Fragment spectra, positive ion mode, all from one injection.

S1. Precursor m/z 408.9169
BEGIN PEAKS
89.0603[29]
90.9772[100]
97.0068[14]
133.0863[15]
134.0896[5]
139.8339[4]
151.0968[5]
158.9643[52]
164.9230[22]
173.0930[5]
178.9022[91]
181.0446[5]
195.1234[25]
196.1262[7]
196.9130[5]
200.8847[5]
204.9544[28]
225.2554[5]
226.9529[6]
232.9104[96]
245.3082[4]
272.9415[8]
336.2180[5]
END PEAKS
Reads as inorganic or metal-containing ion. Observed at 32.5 min. Collision energy 27.5.

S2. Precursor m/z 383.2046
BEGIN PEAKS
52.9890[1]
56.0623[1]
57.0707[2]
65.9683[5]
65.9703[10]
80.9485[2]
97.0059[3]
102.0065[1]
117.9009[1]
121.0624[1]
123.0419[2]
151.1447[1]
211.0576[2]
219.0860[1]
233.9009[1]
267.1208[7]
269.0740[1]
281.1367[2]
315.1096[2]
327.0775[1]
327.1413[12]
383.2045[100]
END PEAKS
The ion is C18H32NaO7+. Observed at 32.5 min. Collision energy 27.5.

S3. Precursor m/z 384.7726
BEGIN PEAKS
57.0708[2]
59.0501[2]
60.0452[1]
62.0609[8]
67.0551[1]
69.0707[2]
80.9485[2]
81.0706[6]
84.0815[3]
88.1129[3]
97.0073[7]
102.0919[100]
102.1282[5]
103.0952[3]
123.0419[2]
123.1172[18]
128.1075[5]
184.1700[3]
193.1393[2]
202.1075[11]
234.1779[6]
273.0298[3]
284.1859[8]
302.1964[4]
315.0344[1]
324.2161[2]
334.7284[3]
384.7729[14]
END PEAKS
Fragments with one fitting formula: 128.1075 C7H14NO+, 123.1172 C9H15+, 102.0919 C5H12NO+, 81.0706 C6H9+. Observed at 32.5 min. Collision energy 27.5.

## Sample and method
Sample origin: Homo sapiens
Acquired on: Thermo Q Exactive Orbitrap
This injection: extract: hexane phase; material: Adipocyte spheroids; strain: TERT-hWA; treatment: adipogenic differentiation cocktail; time: day 6; method: hexane phase; reversed phase C18; positive mode
Data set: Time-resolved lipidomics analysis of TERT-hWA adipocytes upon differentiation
